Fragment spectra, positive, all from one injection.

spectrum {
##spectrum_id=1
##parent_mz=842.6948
[184.0728, 100.0] = C5H15NO4P+;
[842.6884, 8.9] = C49H97NO7P+ (precursor)
}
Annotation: Ion formula probably C49H97NO7P+.

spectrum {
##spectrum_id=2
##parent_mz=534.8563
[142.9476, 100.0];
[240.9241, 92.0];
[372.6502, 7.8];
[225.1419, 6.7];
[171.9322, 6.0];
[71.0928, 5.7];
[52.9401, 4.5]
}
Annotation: Likely inorganic or metal-containing ion.

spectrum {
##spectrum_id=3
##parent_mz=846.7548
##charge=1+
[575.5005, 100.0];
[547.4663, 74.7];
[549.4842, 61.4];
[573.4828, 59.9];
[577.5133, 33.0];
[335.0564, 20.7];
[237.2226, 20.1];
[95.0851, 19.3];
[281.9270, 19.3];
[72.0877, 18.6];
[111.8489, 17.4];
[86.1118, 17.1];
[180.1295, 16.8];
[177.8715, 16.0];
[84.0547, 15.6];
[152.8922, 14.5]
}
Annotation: Composition C53H100NO6+; not identified further.

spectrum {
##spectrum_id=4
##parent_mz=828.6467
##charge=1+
[184.0730, 100.0] = C5H15NO4P+;
[240.9240, 6.5];
[319.9198, 4.6];
[282.7356, 4.5];
[444.0816, 4.3];
[189.1370, 3.9]
}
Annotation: Ion formula probably C47H91NO8P+. Class: Glycerophospholipids.

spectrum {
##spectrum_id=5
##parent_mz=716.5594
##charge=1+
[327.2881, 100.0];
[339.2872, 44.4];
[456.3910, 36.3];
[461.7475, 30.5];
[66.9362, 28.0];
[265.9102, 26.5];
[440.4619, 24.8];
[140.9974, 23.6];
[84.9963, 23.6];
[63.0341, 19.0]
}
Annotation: Likely formula C40H78NO7P ([M+H]+, ion C40H79NO7P+).

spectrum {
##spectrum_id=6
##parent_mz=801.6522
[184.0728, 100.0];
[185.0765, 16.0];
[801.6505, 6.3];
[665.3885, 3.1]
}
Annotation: Likely the lipid PC O-38:2 (C46H90NO7P, [M+H]+). The selected precursor is its M+1 isotope peak.

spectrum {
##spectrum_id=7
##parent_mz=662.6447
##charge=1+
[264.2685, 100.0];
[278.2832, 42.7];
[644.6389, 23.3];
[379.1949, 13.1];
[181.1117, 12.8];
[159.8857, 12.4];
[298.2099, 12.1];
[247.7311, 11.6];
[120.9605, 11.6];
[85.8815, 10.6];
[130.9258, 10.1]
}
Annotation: Candidate ion formulas, none certain: C43H84NO3+ (score 0.35, explains 34%).

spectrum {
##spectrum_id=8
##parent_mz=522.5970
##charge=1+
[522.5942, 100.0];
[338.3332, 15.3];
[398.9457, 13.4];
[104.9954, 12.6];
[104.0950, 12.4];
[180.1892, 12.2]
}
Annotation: Ion formula probably C36H76N+.

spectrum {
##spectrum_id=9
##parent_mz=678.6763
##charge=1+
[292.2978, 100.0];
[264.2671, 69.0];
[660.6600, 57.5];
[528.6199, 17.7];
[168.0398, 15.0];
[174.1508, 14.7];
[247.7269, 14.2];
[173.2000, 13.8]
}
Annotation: Unknown.

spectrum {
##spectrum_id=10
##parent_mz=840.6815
[184.0727, 100.0];
[840.6808, 18.4] = C47H96NNaO7P+ (precursor);
[655.7429, 11.1];
[606.3088, 11.0];
[634.5602, 10.9];
[113.0893, 10.8];
[373.8701, 9.8];
[220.9818, 9.6] = C4H7NaO7P+;
[99.0074, 9.1] = C4H3O3+;
[68.8852, 9.0];
[165.1115, 8.9] = C7H17O4+
}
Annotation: Ion formula probably C47H96NNaO7P+.

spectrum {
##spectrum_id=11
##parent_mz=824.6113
[184.0728, 100.0] = C5H15NO4P+;
[824.6216, 10.7] = C47H87NO8P+ (precursor);
[146.9811, 8.5];
[765.5372, 6.5] = C44H78O8P+;
[362.1304, 5.9];
[261.8154, 5.8];
[641.5486, 5.8] = C42H73O4+;
[337.9787, 5.6];
[335.0847, 5.3];
[79.1020, 4.3]
}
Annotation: Likely formula C47H86NO8P ([M+H]+, ion C47H87NO8P+). Class: Glycerophospholipids.

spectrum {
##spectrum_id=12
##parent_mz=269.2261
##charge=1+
[269.2246, 100.0] = C20H29+ (precursor);
[95.0852, 47.6] = C7H11+;
[93.0696, 37.2] = C7H9+;
[81.0696, 24.5] = C6H9+;
[213.1641, 23.4] = C16H21+;
[119.0847, 20.1] = C9H11+;
[107.0853, 18.5] = C8H11+;
[121.1004, 17.0] = C9H13+;
[161.0827, 16.4];
[147.1164, 16.3] = C11H15+;
[154.0802, 15.1];
[177.8439, 13.3];
[113.0322, 12.5];
[128.9020, 11.2];
[55.9507, 10.8];
[66.9787, 10.2]
}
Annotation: Ion formula probably C20H29+.

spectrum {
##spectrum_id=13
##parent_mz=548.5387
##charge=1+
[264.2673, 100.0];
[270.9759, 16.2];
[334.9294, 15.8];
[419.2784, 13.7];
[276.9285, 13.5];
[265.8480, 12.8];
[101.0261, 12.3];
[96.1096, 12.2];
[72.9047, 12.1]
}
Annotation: Ion formula probably C36H70NO2+.

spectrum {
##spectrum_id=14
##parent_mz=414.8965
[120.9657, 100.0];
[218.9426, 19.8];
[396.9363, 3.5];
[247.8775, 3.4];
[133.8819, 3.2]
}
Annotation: Likely inorganic or metal-containing ion.

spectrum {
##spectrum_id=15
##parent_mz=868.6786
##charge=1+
[184.0728, 100.0] = C5H15NO4P+;
[91.2927, 12.1];
[230.8831, 6.8];
[355.5349, 6.4];
[121.5918, 5.1];
[71.6634, 5.0];
[94.7347, 4.9];
[112.3824, 4.6];
[67.7697, 4.5]
}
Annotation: Likely formula C50H94NO8P ([M+H]+, ion C50H95NO8P+). This scan alone may not settle the call.

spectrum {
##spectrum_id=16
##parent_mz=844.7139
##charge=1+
[184.0726, 100.0] = C5H15NO4P+;
[616.8821, 6.1];
[178.2712, 5.2];
[95.1984, 4.9];
[168.2836, 4.6];
[72.6067, 4.4];
[102.0747, 4.3];
[87.5617, 4.2];
[102.1807, 4.1];
[104.6583, 3.9]
}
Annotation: Likely formula C49H98NO7P ([M+H]+, ion C49H99NO7P+). Class: Glycerophospholipids.

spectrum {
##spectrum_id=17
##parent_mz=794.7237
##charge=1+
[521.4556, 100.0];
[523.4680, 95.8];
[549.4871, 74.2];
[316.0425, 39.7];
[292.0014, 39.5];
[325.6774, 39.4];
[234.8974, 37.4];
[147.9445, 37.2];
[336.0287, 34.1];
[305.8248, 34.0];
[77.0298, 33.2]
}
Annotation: Composition C49H96NO6+; not identified further.

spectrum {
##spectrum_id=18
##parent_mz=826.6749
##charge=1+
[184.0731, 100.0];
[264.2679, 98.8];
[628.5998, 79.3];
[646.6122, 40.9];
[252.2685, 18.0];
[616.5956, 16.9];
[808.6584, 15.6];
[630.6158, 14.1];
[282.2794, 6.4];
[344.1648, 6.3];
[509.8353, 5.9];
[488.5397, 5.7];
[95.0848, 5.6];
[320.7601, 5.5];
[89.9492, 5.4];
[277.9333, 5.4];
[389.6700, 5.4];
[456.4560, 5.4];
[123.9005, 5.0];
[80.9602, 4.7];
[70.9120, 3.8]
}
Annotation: Mass differences fit C6H12O6 to 646.6122. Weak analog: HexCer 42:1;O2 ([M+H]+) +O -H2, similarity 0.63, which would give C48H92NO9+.

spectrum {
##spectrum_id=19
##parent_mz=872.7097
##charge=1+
[184.0727, 100.0] = C5H15NO4P+;
[872.7065, 8.7] = C50H99NO8P+ (precursor)
}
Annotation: Likely formula C50H98NO8P ([M+H]+, ion C50H99NO8P+). Class: Glycerophospholipids.

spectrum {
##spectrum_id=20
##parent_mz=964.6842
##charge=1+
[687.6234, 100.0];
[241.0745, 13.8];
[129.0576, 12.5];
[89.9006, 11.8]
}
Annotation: Ion formula probably C51H99NO13P+.

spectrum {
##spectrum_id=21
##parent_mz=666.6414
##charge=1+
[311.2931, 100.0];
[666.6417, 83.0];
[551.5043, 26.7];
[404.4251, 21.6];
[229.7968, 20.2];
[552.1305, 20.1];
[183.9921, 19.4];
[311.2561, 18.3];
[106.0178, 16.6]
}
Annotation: Candidate ion formulas, none certain: C42H84NO4+ (score 0.52, explains 46%). If C42H84NO4+: assigned ions: 404.4251 C28H54N+, 311.2931 C20H39O2+, 311.2561 C19H35O3+.

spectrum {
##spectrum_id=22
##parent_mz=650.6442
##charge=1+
[632.6315, 100.0] = C42H82NO2+;
[284.2942, 19.8] = C18H38NO+;
[650.6408, 8.1] = C42H84NO3+ (precursor);
[266.2844, 7.7] = C18H36N+;
[302.3049, 6.9] = C18H40NO2+;
[632.5234, 5.4];
[366.3697, 4.1];
[609.8536, 4.0];
[60.0445, 4.0];
[164.8954, 3.4];
[614.6237, 3.4];
[489.4508, 3.2];
[222.1962, 3.0]
}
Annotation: Tentatively the lipid Cer 42:1;O2 (C42H83NO3, [M+H]+).

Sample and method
Organism: Homo sapiens
Mass spectrometer: Thermo Q Exactive Orbitrap
Strain: CWR22res
Material: prostate cancer cells
Extract: butanol-methanol 1:1
Genotype: THEM6 overexpression
Sample metadata: condition: CWR22res_T6_OE; chromatography: Reversed phase; Acquity CSH C18 (100 x 2.1mm, 1.7um)
Study: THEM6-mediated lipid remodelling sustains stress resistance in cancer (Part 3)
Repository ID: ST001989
